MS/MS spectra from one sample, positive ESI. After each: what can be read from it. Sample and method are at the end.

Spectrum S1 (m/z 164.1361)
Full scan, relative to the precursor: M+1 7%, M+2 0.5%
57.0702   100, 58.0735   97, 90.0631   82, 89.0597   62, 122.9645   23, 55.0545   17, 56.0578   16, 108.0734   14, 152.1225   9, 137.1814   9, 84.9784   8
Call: Losses from the precursor: C4H8 to 108.0734. RT = 1820 s

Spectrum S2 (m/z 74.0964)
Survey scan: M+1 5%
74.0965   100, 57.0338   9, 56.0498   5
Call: Best ion formula, uncertain: C4H12N+. RT = 1825 s

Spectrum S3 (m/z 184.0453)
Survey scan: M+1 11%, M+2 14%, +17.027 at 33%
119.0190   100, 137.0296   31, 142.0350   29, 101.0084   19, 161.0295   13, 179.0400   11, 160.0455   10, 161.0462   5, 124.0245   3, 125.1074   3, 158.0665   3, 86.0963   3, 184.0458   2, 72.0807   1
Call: Likely magnesium adduct ion: MgC6H10NO4+. (p = 0.63). RT = 1828 s

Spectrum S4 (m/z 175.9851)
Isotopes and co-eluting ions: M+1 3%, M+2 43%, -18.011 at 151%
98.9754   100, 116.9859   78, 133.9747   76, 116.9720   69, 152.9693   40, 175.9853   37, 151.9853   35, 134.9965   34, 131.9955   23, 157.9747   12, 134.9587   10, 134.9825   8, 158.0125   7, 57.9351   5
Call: Likely inorganic or metal-containing ion. (p = 0.80). RT = 1831 s

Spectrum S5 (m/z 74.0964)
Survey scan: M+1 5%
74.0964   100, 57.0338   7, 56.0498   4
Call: Best ion formula, uncertain: C4H12N+. RT = 1832 s

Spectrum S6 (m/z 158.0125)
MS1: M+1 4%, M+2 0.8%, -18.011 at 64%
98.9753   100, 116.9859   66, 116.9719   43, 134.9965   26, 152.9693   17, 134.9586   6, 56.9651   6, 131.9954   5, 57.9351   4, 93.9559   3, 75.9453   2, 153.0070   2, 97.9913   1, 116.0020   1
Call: Likely inorganic or metal-containing ion. (p = 0.80). RT = 1832 s

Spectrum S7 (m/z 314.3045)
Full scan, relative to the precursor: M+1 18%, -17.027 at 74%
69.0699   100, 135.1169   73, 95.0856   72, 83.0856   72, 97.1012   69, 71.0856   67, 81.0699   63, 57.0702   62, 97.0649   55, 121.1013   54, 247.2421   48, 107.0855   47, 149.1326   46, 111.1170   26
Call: C19H40NO2+; most likely C19H36O2 as [M+NH4]+. No structure assigned. (p = 0.72). RT = 1832 s.
Peak formulas, by exact mass: 57.0702 = C4H9+; 69.0699 = C5H9+; 71.0856 = C5H11+; 81.0699 = C6H9+; 83.0856 = C6H11+; 95.0856 = C7H11+; 97.0649 = C6H9O+; 97.1012 = C7H13+; 107.0855 = C8H11+; 111.1170 = C8H15+; 121.1013 = C9H13+; 135.1169 = C10H15+; 149.1326 = C11H17+; 247.2421 = C18H31+

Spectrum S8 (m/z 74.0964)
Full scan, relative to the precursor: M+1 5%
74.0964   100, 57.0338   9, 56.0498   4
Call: Best ion formula, uncertain: C4H12N+. RT = 1839 s

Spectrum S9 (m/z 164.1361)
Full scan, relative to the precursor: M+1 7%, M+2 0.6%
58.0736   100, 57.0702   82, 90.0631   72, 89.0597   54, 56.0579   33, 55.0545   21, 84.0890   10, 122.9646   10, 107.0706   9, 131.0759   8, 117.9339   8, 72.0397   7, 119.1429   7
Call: No annotation. RT = 1842 s

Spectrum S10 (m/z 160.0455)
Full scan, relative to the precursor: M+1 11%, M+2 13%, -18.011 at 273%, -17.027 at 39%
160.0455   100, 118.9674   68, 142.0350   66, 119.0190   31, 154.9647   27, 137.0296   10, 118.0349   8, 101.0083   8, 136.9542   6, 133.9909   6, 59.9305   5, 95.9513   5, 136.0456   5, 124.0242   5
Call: Likely magnesium adduct ion: MgC4H10NO4+. (p = 0.84). RT = 1847 s

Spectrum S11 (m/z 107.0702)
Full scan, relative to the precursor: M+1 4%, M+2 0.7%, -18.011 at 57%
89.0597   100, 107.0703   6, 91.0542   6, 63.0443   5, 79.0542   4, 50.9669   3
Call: [M+H]+ of C4H10O3, probably Diethylene glycol, OCCOCCO. (p = 0.71). RT = 1849 s.
Peak formulas, by exact mass: 63.0443 = C2H7O2+; 89.0597 = C4H9O2+; 107.0703 = C4H11O3+ precursor
Possible structures for C4H10O3 [M+H]+ (probability): Diethylene glycol, OCCOCCO: 0.71; something else: 0.29

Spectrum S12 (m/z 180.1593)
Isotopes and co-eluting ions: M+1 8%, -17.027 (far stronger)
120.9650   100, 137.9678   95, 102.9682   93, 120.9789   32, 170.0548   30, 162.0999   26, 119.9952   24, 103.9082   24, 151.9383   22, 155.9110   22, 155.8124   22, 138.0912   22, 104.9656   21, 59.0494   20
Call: Likely inorganic or metal-containing ion. (p = 0.80). RT = 1849 s

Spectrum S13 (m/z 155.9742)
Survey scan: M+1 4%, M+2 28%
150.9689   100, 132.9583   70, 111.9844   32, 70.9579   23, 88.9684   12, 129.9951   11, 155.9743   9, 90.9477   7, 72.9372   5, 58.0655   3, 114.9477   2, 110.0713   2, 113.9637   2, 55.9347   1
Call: Likely inorganic or metal-containing ion. (p = 0.80). RT = 1851 s

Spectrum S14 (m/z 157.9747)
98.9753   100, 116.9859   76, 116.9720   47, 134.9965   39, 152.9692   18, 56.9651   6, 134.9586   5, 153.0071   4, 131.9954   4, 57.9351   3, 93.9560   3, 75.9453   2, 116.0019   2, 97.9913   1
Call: Likely inorganic or metal-containing ion. This scan alone may not settle the call. (p = 0.78) The spectrum may be mixed. RT = 1852 s

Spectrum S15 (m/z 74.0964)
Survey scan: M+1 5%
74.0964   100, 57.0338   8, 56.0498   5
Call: Ion formula C4H12N+; adduct and structure open. This scan alone may not settle the call. RT = 1854 s

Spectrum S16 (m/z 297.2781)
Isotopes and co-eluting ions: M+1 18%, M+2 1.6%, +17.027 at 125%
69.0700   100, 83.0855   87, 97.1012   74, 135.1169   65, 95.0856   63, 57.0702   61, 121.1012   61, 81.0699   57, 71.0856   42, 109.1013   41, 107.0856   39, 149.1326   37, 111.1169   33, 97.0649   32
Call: Tentatively the lipid FA 18:1 methyl ester (C19H36O2, [M+H]+). (p = 0.65). RT = 1857 s.
Peak formulas, by exact mass: 57.0702 = C4H9+; 69.0700 = C5H9+; 71.0856 = C5H11+; 81.0699 = C6H9+; 83.0855 = C6H11+; 95.0856 = C7H11+; 97.0649 = C6H9O+; 97.1012 = C7H13+; 107.0856 = C8H11+; 109.1013 = C8H13+; 111.1169 = C8H15+; 121.1012 = C9H13+; 135.1169 = C10H15+; 149.1326 = C11H17+

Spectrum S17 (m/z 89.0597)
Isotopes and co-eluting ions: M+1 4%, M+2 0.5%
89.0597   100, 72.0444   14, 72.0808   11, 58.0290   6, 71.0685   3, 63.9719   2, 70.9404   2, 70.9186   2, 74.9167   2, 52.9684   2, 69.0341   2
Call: Best ion formula, uncertain: C4H9O2+. Another ion of the same compound would help confirm this. RT = 1858 s

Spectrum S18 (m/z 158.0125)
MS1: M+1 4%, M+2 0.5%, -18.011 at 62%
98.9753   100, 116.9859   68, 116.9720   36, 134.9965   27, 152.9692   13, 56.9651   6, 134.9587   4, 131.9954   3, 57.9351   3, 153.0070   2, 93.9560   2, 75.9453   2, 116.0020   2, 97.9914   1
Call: Likely inorganic or metal-containing ion. (p = 0.80). RT = 1861 s

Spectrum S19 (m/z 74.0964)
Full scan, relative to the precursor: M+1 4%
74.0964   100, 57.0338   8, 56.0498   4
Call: Best ion formula, uncertain: C4H12N+. RT = 1861 s

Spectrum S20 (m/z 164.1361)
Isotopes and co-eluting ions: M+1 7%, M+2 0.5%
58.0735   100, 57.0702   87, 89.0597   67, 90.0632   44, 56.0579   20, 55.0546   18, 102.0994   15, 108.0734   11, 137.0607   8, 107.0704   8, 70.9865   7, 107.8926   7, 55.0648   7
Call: Losses from the precursor: C4H8 to 108.0734. RT = 1863 s

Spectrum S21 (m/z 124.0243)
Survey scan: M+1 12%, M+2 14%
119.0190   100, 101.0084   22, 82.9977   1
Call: Likely magnesium adduct ion: MgC4H6NO2+. (p = 0.91). RT = 1866 s

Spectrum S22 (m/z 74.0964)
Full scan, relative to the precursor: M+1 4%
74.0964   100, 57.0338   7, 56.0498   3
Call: Best ion formula, uncertain: C4H12N+. RT = 1868 s

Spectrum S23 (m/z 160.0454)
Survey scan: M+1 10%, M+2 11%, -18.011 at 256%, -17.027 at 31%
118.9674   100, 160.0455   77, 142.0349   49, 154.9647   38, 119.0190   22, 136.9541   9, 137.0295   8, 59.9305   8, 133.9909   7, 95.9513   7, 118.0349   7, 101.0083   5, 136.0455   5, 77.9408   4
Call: Likely magnesium adduct ion: MgC4H10NO4+. (p = 0.84). RT = 1869 s

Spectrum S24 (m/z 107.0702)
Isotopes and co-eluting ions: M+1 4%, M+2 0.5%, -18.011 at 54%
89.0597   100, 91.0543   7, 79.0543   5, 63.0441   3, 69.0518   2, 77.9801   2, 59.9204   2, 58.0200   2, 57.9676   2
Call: [M+H]+ of C4H10O3, probably Diethylene glycol, OCCOCCO. (p = 0.71). RT = 1870 s.
Peak formulas, by exact mass: 89.0597 = C4H9O2+
Possible structures for C4H10O3 [M+H]+ (probability): Diethylene glycol, OCCOCCO: 0.71; something else: 0.29

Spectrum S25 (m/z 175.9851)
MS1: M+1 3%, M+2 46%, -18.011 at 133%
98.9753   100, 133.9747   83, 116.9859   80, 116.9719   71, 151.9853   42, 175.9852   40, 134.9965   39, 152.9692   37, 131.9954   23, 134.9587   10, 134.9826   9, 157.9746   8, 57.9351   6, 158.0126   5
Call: Likely inorganic or metal-containing ion. (p = 0.80). RT = 1871 s

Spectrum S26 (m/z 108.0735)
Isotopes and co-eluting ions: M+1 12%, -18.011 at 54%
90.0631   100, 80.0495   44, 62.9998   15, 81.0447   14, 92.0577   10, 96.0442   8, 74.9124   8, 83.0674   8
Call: Best ion formula, uncertain: C4H11O3+. The selected precursor is its M+1 isotope peak. RT = 1872 s

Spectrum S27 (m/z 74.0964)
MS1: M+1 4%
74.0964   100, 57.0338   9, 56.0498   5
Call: Best ion formula, uncertain: C4H12N+. RT = 1875 s

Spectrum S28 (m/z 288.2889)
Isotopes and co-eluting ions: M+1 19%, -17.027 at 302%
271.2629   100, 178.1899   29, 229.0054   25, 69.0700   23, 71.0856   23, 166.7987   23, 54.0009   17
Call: [M+NH4]+ of C17H34O2; a weak lead is FA 17:0, CCCCCCCCCCCCCCCCC(=O)O or something close to it. (p = 0.56). RT = 1882 s.
Peak formulas, by exact mass: 69.0700 = C5H9+; 71.0856 = C5H11+; 271.2629 = C17H35O2+
Possible structures for C17H34O2 [M+NH4]+ (probability): FA 17:0, CCCCCCCCCCCCCCCCC(=O)O: 0.56; something else: 0.44

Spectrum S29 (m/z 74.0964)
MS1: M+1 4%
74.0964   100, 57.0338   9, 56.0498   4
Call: Best ion formula, uncertain: C4H12N+. RT = 1883 s

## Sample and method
Sample origin: Mus musculus
Instrument: Thermo Exactive Plus Orbitrap
This injection: treatment: cystine starvation; time: 9 h; genotype: wild type; material: bone marrow-derived macrophages; method: HILIC, positive mode; chromatography: HILIC; XBridge BEH Amide (150 x 2.1mm, 2.5um)
Study: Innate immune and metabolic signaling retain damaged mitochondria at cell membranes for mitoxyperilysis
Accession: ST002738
